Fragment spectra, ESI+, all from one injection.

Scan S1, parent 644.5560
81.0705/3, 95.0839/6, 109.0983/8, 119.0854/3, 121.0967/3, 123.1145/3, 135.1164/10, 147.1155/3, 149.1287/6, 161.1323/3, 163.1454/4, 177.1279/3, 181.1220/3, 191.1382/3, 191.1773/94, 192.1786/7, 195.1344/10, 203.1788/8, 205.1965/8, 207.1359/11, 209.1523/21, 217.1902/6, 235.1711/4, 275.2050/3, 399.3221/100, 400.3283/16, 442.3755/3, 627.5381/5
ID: Assigned ions: 399.3221 C27H43O2+, 209.1523 C13H21O2+, 207.1359 C13H19O2+, 135.1164 C10H15+. Likely formula C41H70O4 ([M+NH4]+, ion C41H74NO4+). Observed at 19.7 min.

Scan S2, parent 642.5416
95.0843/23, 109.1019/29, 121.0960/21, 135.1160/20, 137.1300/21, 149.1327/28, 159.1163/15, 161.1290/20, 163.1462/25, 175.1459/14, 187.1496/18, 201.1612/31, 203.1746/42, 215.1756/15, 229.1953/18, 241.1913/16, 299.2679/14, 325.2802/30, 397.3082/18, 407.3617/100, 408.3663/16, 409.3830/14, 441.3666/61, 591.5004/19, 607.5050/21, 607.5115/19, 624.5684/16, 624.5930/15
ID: Best ion formula, uncertain: C41H72NO4+. Some main peaks are unassigned, so the spectrum may be mixed. Observed at 19.7 min.

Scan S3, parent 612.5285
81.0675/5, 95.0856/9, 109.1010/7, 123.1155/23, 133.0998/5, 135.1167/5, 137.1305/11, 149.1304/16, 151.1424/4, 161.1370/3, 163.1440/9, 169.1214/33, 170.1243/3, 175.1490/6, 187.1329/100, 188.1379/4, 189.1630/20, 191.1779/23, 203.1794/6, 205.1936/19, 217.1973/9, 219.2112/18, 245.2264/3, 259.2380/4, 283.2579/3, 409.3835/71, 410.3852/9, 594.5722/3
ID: Small ions: 169.1214 C10H17O2+, 123.1155 C9H15+, 95.0856 C7H11+. Observed at 19.9 min.

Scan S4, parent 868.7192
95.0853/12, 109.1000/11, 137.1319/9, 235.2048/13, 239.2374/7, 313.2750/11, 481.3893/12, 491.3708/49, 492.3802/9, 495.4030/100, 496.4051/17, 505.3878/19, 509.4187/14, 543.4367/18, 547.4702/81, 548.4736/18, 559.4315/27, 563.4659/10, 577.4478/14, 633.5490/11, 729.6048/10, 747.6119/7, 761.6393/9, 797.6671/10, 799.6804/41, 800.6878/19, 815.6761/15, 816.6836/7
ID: Small ions: 137.1319 C10H17+, 109.1000 C8H13+, 95.0853 C7H11+. Observed at 19.9 min.

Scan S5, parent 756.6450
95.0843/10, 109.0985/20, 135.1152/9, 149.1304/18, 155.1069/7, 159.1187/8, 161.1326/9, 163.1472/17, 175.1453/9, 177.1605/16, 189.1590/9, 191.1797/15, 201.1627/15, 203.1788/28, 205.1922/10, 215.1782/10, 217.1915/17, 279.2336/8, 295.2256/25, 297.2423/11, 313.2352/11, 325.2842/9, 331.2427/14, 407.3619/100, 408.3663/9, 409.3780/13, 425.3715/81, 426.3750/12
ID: Small ions: 163.1472 C12H19+, 135.1152 C10H15+, 95.0843 C7H11+. Observed at 19.7 min.

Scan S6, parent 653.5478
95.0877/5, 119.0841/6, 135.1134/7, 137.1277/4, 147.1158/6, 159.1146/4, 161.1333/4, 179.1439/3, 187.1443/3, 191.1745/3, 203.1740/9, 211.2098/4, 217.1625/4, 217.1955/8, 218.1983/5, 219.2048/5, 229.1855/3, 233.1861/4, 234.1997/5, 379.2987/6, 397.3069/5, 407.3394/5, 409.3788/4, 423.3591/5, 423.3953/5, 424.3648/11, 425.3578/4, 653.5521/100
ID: Small ions: 147.1158 C11H15+, 119.0841 C9H11+. Observed at 19.8 min.

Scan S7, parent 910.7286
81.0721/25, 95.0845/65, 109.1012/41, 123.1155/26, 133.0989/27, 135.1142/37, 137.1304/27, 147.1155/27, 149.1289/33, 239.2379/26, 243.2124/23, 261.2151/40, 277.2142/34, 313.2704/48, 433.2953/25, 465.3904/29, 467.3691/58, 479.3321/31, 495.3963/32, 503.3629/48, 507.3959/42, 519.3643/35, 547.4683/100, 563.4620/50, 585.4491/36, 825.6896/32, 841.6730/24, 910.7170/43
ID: Small ions: 147.1155 C11H15+, 109.1012 C8H13+, 95.0845 C7H11+. Observed at 19.7 min.

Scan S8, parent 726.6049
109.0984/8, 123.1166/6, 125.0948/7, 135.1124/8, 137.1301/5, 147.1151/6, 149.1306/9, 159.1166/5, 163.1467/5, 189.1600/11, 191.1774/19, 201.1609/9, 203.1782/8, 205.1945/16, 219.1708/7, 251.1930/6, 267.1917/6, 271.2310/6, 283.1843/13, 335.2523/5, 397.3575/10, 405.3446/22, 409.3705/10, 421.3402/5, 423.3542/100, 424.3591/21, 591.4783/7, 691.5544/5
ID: Small ions: 163.1467 C12H19+, 147.1151 C11H15+, 123.1166 C9H15+. Observed at 19.6 min.

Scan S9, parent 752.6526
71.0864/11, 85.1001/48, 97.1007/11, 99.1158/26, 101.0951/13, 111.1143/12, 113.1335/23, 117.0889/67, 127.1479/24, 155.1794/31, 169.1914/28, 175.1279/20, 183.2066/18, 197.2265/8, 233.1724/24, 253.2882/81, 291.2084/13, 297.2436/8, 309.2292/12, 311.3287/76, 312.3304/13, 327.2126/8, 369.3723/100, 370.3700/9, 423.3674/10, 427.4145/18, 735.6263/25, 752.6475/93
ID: Mass differences fit NH3 to 735.6263. Small ions: 127.1479 C9H19+, 99.1158 C7H15+, 85.1001 C6H13+. Observed at 19.8 min.

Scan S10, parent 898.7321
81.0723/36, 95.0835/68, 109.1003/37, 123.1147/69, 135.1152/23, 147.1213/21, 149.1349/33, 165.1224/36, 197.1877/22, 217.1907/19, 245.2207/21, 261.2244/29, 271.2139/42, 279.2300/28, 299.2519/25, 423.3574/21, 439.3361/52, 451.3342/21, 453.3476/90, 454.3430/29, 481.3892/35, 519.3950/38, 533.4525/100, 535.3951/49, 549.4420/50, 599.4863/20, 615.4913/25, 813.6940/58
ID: Small ions: 165.1224 C6H17N2O3+, 135.1152 C10H15+, 109.1003 C8H13+. Observed at 19.7 min.

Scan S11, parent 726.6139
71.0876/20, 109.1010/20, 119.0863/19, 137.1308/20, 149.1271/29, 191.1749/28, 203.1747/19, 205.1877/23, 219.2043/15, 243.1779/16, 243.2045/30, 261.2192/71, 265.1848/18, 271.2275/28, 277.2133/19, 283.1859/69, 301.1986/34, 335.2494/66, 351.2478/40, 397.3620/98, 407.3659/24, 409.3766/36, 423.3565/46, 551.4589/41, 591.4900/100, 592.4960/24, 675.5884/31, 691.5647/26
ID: Small ions: 109.1010 C8H13+. Observed at 19.7 min.

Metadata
Organism or sample type: Euphorbia abdelkuri
Acquired on: maXis
Study design: Pooled ethyl acetate extracts of 43 Euphorbia species from a botanical garden greenhouse were profiled by LC-MS/MS to compare specialized metabolite diversity across species and subgeneric clades. The design is a species survey with one pooled extract per species.
Setting: botanical garden greenhouse
Material: whole plant, pooled specimens
Method: LC-MS/MS reverse phase C18, ESI positive, qTOF maXis II
Extract: ethyl acetate then acetonitrile
Study: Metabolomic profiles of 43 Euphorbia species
